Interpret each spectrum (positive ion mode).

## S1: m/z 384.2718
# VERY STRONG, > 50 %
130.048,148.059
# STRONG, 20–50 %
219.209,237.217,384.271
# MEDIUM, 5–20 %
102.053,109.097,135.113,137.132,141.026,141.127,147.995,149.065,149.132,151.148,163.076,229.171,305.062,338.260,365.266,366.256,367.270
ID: Probably FA 16:1 amide of glutamic acid, C21H37NO5, as [M+H]+. RT 6.0 min.
Fragment ions: 102.053: C4H8NO2+; 130.048: C5H8NO3+; 137.132: C10H17+; 141.127: C9H17O+; 148.059: C5H10NO4+; 149.132: C11H17+; 151.148: C11H19+; 163.076: C10H11O2+; 219.209: C16H27+; 237.217: C16H29O+; 384.271: precursor

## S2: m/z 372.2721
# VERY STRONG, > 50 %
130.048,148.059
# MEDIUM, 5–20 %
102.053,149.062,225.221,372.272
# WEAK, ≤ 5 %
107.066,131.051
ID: Tentatively 2-(pentadecanoylamino)pentanedioic acid, CCCCCCCCCCCCCCC(=O)NC(CCC(=O)O)C(=O)O or a related isomer (C20H37NO5, [M+H]+). This structure is predicted, not taken from a compound database. Class: Carboxylic acids and derivatives. RT 6.1 min.
Fragment ions: 102.053: C4H8NO2+; 130.048: C5H8NO3+; 148.059: C5H10NO4+; 225.221: C15H29O+; 372.272: precursor
Ranked candidates for C20H37NO5 [M+H]+: 0.53 2-(pentadecanoylamino)pentanedioic acid, CCCCCCCCCCCCCCC(=O)NC(CCC(=O)O)C(=O)O (in silico); 0.47 not listed

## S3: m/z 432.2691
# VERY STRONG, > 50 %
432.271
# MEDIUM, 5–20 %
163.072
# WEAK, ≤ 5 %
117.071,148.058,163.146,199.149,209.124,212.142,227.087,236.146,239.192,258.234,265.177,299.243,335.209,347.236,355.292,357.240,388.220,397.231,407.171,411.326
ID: Best ion formula, uncertain: C23H39NNaO5+. This ion alone may not settle the call. RT 6.2 min.
Fragment ions: 117.071: C9H9+; 148.058: C5H10NO4+; 163.072: C8H12NaO2+; 199.149: C15H19+; 212.142: C15H18N+; 236.146: C10H22NO5+; 432.271: precursor

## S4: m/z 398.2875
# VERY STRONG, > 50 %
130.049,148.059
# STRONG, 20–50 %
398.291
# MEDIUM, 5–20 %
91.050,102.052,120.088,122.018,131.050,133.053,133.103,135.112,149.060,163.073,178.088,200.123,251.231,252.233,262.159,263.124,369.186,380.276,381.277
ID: Ion C22H40NO5+, likely [M+H]+ of C22H39NO5; structure open. RT 6.3 min.
Fragment ions: 130.049: C5H8NO3+; 148.059: C5H10NO4+; 163.073: C10H11O2+; 380.276: C22H38NO4+ loss of H2O; 398.291: precursor

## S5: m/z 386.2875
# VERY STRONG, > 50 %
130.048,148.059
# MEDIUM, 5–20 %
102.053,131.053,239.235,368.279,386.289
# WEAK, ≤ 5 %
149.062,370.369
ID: Tentatively N-Palmitoyl glutamic acid, CCCCCCCCCCCCCCCC(=O)NC(CCC(=O)O)C(=O)O or a related isomer (C21H39NO5, [M+H]+). Class: Carboxylic acids and derivatives. RT 6.5 min.
Fragment ions: 102.053: C4H8NO2+; 130.048: C5H8NO3+; 148.059: C5H10NO4+; 239.235: C16H31O+; 368.279: C21H38NO4+ loss of H2O; 386.289: precursor
Ranked candidates for C21H39NO5 [M+H]+: 0.69 N-Palmitoyl glutamic acid, CCCCCCCCCCCCCCCC(=O)NC(CCC(=O)O)C(=O)O; 0.31 not listed

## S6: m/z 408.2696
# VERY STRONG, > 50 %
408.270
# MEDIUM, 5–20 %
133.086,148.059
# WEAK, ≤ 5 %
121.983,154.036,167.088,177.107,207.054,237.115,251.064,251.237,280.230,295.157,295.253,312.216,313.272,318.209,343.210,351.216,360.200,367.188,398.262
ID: Composition C21H39NNaO5+; not identified further. This ion alone may not settle the call. RT 6.5 min.

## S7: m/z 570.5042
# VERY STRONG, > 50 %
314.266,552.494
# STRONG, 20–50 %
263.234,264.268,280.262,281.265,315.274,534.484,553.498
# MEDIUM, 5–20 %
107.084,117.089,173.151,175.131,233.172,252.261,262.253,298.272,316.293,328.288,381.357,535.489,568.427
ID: Best ion formula, uncertain: C34H68NO5+. RT 8.7 min.
Fragment ions: 107.084: C8H11+; 117.089: C6H13O2+; 173.151: C10H21O2+; 175.131: C9H19O3+; 233.172: C12H25O4+; 262.253: C18H32N+; 263.234: C18H31O+; 264.268: C18H34N+; 280.262: C18H34NO+; 298.272: C18H36NO2+; 314.266: C18H36NO3+; 534.484: C34H64NO3+ loss of 2 H2O; 552.494: C34H66NO4+ loss of H2O

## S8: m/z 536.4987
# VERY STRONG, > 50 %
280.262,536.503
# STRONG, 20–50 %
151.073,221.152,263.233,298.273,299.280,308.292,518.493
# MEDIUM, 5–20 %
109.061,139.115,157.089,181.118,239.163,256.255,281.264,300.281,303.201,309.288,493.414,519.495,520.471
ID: Tentatively the lipid Cer 34:2;O2 (C34H65NO3, [M+H]+). RT 9.1 min.
Fragment ions: 151.073: C9H11O2+; 221.152: C14H21O2+; 239.163: C14H23O3+; 263.233: C18H31O+; 280.262: C18H34NO+; 298.273: C18H36NO2+; 308.292: C20H38NO+; 518.493: C34H64NO2+ loss of H2O; 520.471: C33H62NO3+ loss of CH4; 536.503: precursor

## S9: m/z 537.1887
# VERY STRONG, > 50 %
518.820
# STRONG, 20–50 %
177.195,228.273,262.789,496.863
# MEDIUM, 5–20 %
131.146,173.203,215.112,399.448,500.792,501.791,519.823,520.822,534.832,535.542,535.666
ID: Best ion formula, uncertain: C28H34KO8+. This ion alone may not settle the call. RT 9.7 min.

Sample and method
Source: Homo sapiens
MS platform: maXis
Preparation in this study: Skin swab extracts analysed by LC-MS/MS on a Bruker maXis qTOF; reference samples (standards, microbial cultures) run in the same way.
Sample metadata: material: skin swab
Study: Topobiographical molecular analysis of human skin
